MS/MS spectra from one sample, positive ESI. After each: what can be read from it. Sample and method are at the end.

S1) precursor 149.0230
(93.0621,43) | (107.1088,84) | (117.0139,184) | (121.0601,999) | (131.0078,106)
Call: Ion formula probably C8H5O3+. This scan alone may not settle the call. Some main peaks are unassigned, so the spectrum may be mixed. tR 33 s.

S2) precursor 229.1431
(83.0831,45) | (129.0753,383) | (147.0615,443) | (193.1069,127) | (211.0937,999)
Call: Ion formula probably C12H21O4+. This scan alone may not settle the call. Some main peaks are unassigned, so the spectrum may be mixed. tR 35 s.

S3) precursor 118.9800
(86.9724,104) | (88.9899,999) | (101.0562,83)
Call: Reads as inorganic or metal-containing ion. This scan alone may not settle the call. tR 32 s.

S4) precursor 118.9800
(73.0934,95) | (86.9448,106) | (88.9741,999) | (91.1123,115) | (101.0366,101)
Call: Reads as inorganic or metal-containing ion. This scan alone may not settle the call. tR 34 s.

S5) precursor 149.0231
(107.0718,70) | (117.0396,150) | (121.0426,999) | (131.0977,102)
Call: Ion formula probably C8H5O3+. This scan alone may not settle the call. Some main peaks are unassigned, so the spectrum may be mixed. tR 32 s.

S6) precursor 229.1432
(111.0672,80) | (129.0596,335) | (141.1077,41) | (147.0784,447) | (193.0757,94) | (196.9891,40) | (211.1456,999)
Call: Ion formula probably C12H21O4+. This scan alone may not settle the call. Some main peaks are unassigned, so the spectrum may be mixed. tR 32 s.

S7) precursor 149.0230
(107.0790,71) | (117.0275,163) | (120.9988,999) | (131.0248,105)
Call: Ion formula probably C8H5O3+. This scan alone may not settle the call. Some main peaks are unassigned, so the spectrum may be mixed. tR 34 s.

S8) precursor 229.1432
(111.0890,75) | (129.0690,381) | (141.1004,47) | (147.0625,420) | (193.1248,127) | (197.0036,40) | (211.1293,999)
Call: Ion formula probably C12H21O4+. This scan alone may not settle the call. tR 33 s.

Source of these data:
Organism or sample type: Homo sapiens
Mass spectrometer: LTQ Orbitrap Velos (Thermo Scientific)
Preparation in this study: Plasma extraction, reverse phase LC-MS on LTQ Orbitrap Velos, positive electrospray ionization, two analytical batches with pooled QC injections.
Run details: material: maternal plasma
Dataset: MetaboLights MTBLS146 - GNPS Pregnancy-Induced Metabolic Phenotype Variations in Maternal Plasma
